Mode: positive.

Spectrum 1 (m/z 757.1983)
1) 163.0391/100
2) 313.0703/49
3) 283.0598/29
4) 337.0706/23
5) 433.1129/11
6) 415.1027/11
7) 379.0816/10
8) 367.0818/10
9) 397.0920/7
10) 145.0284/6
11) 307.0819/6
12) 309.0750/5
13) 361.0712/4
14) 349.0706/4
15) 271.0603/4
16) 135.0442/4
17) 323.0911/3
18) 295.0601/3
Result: Assigned ions: 337.0706 C19H13O6+, 313.0703 C17H13O6+, 283.0598 C16H11O5+, 163.0391 C9H7O3+. Tentatively O=C(C=Cc1ccc(O)c(O)c1)OCC1OC(OC2C(c3c(O)cc4oc(-c5ccc(O)cc5)cc(=O)c4c3O)OC(CO)C(O)C2O)C(O)C(O)C1O or a related isomer (C36H36O18, [M+H]+). Class: Flavonoids. RT 152 s.
Structure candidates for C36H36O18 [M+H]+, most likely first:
- O=C(C=Cc1ccc(O)c(O)c1)OCC1OC(OC2C(c3c(O)cc4oc(-c5ccc(O)cc5)cc(=O)c4c3O)OC(CO)C(O)C2O)C(O)C(O)C1O: 0.23
- Isovitexin 7-O-(6'''-caffeoyl)-glucopyranoside, O=C(C=Cc1ccc(O)c(O)c1)OCC1OC(Oc2cc3oc(-c4ccc(O)cc4)cc(=O)c3c(O)c2C2OC(CO)C(O)C(O)C2O)C(O)C(O)C1O: 0.08
- none of these: 0.69

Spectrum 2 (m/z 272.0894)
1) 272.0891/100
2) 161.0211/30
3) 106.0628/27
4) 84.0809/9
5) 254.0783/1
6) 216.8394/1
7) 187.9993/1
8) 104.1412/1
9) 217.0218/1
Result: Fragments: 161.0211 C7H6NaO3+, 106.0628 C5H9NNa+, 84.0809 C5H10N+. Ion C13H15NNaO4+, likely [M+Na]+ of C13H15NO4; structure open. RT 153 s.
Structure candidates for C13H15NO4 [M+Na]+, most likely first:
- 1-(3-hydroxybenzoyl)piperidine-2-carboxylic acid, O=C(O)C1CCCCN1C(=O)c1cccc(O)c1: 0.17
- none of these: 0.83

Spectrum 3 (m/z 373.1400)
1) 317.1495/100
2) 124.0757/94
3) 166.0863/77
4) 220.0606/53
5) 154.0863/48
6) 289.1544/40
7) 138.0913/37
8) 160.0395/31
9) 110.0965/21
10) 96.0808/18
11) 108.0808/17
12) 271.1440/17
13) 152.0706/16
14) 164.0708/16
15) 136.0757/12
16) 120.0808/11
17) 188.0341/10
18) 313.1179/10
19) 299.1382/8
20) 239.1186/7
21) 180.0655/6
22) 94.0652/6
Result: Reads as metal adduct ion. RT 154 s.

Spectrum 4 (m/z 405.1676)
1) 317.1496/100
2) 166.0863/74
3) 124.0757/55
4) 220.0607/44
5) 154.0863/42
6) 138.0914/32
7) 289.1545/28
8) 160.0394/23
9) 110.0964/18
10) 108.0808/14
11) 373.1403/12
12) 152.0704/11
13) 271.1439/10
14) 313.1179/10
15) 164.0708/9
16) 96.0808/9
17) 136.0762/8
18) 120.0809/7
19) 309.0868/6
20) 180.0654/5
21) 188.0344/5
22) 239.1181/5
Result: Losses from the precursor: CH4O to 373.1403. By mass alone: 154.0863 C8H12NO2+, 138.0914 C8H12NO+, 124.0757 C7H10NO+. RT 155 s.

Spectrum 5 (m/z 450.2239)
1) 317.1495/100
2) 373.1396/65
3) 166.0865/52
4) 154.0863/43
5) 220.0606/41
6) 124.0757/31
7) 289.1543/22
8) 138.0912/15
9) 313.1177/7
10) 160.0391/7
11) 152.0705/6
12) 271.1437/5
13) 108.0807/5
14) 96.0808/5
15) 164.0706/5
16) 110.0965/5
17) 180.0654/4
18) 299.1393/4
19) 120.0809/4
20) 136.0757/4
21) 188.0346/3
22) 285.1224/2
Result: Assigned ions: 373.1396 C19H21N2O6+, 317.1495 C17H21N2O4+, 166.0865 C9H12NO2+. Tentative composition C22H32N3O7+. RT 156 s.

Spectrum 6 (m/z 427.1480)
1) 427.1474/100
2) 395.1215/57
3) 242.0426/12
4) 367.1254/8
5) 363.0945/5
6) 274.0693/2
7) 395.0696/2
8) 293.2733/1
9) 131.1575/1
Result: Losses from the precursor: CH4O to 395.1215, C2H4O2 to 367.1254. Candidate ion formulas, none certain: C20H24N2NaO7+, score 0.54. The first would be C20H24N2O7 as [M+Na]+. Under C20H24N2NaO7+: assigned ions: 395.1215 C19H20N2NaO6+, 367.1254 C18H20N2NaO5+, 242.0426 C11H9NNaO4+. RT 156 s.

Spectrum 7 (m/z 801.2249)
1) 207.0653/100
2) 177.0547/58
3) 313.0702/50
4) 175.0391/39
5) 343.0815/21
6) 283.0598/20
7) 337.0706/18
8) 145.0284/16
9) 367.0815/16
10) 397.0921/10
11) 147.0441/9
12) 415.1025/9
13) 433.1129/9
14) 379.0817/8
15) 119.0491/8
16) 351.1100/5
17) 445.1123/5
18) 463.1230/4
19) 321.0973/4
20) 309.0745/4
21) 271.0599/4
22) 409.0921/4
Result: Fragments: 313.0702 C17H13O6+, 207.0653 C11H11O4+, 177.0547 C10H9O3+. Tentatively 6'''-O-Sinapoylsaponarin, COc1cc(C=CC(=O)OCC2OC(Oc3cc4oc(-c5ccc(O)cc5)cc(=O)c4c(O)c3C3OC(CO)C(O)C(O)C3O)C(O)C(O)C2O)cc(OC)c1O or a related isomer (C38H40O19, [M+H]+). RT 157 s.
Structure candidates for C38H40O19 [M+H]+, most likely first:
- 6'''-O-Sinapoylsaponarin, COc1cc(C=CC(=O)OCC2OC(Oc3cc4oc(-c5ccc(O)cc5)cc(=O)c4c(O)c3C3OC(CO)C(O)C(O)C3O)C(O)C(O)C2O)cc(OC)c1O: 0.15
- 2''-O-(6-sinapoylglucosyl)isovitexin, COc1cc(C=CC(=O)OCC2OC(OC3C(c4c(O)cc5oc(-c6ccc(O)cc6)cc(=O)c5c4O)OC(CO)C(O)C3O)C(O)C(O)C2O)cc(OC)c1O: 0.09
- none of these: 0.76

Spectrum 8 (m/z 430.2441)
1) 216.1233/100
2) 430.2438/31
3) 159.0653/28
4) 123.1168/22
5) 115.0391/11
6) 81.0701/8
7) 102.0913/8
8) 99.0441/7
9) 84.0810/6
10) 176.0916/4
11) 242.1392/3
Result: Assigned ions: 216.1233 C10H18NO4+, 159.0653 C7H11O4+. [M+H]+ of C21H35NO8, probably COC(=O)CCC(=O)OCCN1C(C)(C)CC(OC(=O)CCC(=O)OC)CC1(C)C. RT 157 s.
Structure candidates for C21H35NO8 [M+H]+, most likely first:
- COC(=O)CCC(=O)OCCN1C(C)(C)CC(OC(=O)CCC(=O)OC)CC1(C)C: 0.78
- none of these: 0.22

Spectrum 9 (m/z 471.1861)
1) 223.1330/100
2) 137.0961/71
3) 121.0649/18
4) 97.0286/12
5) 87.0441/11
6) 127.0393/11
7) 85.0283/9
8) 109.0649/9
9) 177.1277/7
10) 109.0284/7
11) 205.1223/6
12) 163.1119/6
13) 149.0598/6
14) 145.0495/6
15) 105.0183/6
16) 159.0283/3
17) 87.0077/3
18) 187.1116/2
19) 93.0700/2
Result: Peaks explained: 223.1330 C13H19O3+, 137.0961 C9H13O+. Tentative composition C22H31O11+. RT 157 s.

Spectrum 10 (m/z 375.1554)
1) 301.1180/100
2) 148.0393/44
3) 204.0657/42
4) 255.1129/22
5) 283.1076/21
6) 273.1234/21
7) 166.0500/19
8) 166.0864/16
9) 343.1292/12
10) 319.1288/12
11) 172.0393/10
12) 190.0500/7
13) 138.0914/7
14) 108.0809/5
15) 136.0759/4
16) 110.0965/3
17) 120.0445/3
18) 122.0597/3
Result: Losses from the precursor: CH4O to 343.1292. Assigned ions: 301.1180 C16H17N2O4+, 204.0657 C11H10NO3+, 148.0393 C8H6NO2+. Ion C19H23N2O6+, likely [M+H]+ of C19H22N2O6; structure open. RT 159 s.

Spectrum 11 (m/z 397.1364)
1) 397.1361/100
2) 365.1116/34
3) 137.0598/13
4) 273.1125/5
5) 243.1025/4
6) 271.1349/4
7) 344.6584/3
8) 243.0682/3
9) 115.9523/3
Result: Ion C19H22N2NaO6+, likely [M+Na]+ of C19H22N2O6; structure open. Another ion of the same compound would help confirm this. RT 159 s.

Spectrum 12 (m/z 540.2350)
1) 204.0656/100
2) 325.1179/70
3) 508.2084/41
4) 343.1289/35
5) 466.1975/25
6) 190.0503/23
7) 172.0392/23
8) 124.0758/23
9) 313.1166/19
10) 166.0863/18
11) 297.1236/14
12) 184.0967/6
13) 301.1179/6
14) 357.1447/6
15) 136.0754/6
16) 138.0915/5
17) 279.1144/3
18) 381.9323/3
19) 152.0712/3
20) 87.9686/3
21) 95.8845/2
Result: Losses from the precursor: CH4O to 508.2084. Assigned ions: 508.2084 C27H30N3O7+, 325.1179 C18H17N2O4+, 204.0656 C11H10NO3+. Tentative composition C28H34N3O8+. RT 159 s.

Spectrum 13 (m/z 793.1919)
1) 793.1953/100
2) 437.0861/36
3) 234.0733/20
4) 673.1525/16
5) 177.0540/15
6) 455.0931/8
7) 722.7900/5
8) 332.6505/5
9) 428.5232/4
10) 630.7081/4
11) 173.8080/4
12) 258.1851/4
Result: Ion C37H38NaO18+, likely [M+Na]+ of C37H38O18; structure open. This scan alone may not settle the call. RT 160 s.
Structure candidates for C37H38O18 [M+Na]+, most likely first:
- 2''-O-(6-feruloylglucosyl)isovitexin, COc1cc(C=CC(=O)OCC2OC(OC3C(c4c(O)cc5oc(-c6ccc(O)cc6)cc(=O)c5c4O)OC(CO)C(O)C3O)C(O)C(O)C2O)ccc1O: 0.20
- 6'''-Feruloylsaponarin, COc1cc(C=CC(=O)OCC2OC(Oc3cc4oc(-c5ccc(O)cc5)cc(=O)c4c(O)c3C3OC(CO)C(O)C(O)C3O)C(O)C(O)C2O)ccc1O: 0.08
- none of these: 0.72

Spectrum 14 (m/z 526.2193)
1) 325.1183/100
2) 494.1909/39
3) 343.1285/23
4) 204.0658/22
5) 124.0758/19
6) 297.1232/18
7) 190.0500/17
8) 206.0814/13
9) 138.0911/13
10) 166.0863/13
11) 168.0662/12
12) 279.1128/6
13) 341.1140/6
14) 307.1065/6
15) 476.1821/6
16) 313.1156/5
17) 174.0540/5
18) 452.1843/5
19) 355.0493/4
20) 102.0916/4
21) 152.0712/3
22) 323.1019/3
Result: Peaks explained: 494.1909 C26H28N3O7+, 325.1183 C18H17N2O4+. Ion C27H32N3O8+, likely [M+H]+ of C27H31N3O8; structure open. RT 162 s.

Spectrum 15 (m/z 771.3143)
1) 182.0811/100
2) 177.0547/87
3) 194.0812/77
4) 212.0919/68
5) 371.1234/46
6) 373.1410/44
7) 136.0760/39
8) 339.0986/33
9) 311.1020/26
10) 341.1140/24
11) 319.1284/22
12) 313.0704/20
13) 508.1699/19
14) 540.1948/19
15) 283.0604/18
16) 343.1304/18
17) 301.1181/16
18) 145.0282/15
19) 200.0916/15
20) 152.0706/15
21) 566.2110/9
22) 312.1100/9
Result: By mass alone: 152.0706 C8H10NO2+, 136.0760 C8H10NO+. Often a marker: 136.0760 (tyrosine immonium); isomers are possible. RT 163 s.

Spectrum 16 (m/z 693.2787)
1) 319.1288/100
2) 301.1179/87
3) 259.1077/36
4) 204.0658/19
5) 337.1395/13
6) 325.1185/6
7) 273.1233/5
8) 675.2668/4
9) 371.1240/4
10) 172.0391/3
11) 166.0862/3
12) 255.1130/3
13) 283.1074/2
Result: Fragment formulas: 319.1288 C16H19N2O5+, 301.1179 C16H17N2O4+, 259.1077 C14H15N2O3+, 204.0658 C11H10NO3+. Ion C35H41N4O11+, likely [M+H]+ of C35H40N4O11; structure open. Class: Tetrapyrroles and derivatives. RT 165 s.
Structure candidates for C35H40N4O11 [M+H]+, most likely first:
- COC(=O)C1C(=O)c2c([nH]c(Cc3[nH]c(C=O)c(C)c3CCO)c2C)C1c1[nH]c(C=C2NC(=O)C(C(O)CO)=C2CO)c(C)c1CCC(=O)O (in silico): 0.11
- none of these: 0.89

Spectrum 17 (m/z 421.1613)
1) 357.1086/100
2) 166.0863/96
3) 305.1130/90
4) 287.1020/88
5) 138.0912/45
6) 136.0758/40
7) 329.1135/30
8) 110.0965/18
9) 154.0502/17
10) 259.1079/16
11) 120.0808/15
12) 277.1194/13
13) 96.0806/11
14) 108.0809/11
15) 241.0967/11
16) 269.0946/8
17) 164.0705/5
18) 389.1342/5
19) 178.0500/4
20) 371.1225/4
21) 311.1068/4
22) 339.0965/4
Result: Losses from the precursor: C6H10O5 to 259.1079, C6H12O6 to 241.0967. Fragments: 357.1086 C18H17N2O6+, 305.1130 C15H17N2O5+, 287.1020 C15H15N2O4+, 166.0863 C9H12NO2+. Ion C20H25N2O8+, likely [M+H]+ of C20H24N2O8; structure open. RT 166 s.

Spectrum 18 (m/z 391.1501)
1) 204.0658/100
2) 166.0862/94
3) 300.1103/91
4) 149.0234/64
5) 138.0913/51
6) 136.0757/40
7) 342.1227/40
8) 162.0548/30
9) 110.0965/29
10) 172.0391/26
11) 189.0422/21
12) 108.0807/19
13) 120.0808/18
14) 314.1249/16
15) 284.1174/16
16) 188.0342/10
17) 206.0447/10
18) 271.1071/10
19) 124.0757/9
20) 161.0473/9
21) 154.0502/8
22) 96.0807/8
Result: Candidate ion formulas, none certain: C19H23N2O7+, score 0.77. The first would be C19H22N2O7 as [M+H]+. Under C19H23N2O7+: peaks explained: 204.0658 C11H10NO3+, 166.0862 C9H12NO2+, 149.0234 C8H5O3+. RT 170 s.

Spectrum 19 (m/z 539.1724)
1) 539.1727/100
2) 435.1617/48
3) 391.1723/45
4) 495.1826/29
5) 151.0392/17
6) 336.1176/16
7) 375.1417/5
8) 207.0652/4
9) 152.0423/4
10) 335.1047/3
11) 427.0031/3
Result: Losses from the precursor: CO2 to 495.1826. Ion C23H32NaO13+, likely [M+Na]+ of C23H32O13; structure open. Another ion of the same compound would help confirm this. RT 173 s.

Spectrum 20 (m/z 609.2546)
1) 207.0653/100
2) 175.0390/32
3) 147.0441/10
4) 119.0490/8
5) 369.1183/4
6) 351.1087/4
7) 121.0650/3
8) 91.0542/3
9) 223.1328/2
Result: Peaks explained: 207.0653 C11H11O4+, 175.0390 C10H7O3+, 147.0441 C9H7O2+, 119.0490 C8H7O+. Ion C30H41O13+, likely [M+H]+ of C30H40O13; structure open. RT 174 s.

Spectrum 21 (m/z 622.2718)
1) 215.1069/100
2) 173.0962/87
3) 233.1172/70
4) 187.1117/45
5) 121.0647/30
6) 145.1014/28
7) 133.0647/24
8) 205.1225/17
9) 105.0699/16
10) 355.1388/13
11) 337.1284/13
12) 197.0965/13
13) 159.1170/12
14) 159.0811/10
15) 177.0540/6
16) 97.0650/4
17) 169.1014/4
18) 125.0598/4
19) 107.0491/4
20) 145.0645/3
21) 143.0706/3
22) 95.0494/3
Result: Peaks explained: 233.1172 C14H17O3+, 215.1069 C14H15O2+, 187.1117 C13H15O+, 173.0962 C12H13O+, 145.1014 C11H13+, 121.0647 C8H9O+. Tentative composition C27H44NO15+. RT 175 s.

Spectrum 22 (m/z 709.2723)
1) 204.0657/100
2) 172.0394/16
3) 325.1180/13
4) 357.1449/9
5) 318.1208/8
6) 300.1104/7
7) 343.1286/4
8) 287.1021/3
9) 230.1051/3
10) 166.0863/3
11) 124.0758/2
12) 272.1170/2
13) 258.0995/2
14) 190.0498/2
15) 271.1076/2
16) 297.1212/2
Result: Main product ions: 325.1180 C18H17N2O4+, 204.0657 C11H10NO3+, 172.0394 C10H6NO2+. Tentative composition C35H41N4O12+. RT 176 s.
Structure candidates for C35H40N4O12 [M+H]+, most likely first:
- COC(=O)C1C(=O)c2c([nH]c(Cc3[nH]c(C=O)c(C)c3CCO)c2C)C1c1[nH]c(CC2NC(=O)C(C(O)CO)=C2C(=O)O)c(C)c1CCC(=O)O (in silico): 0.12
- none of these: 0.88

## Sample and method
Organism: Cucumis melo (melon)
MS platform: Q Exactive
Sample metadata: time: 5 days; material: leaves; treatment: Pseudomonas chlororaphis 1606 alone
Title: bacterized leaves
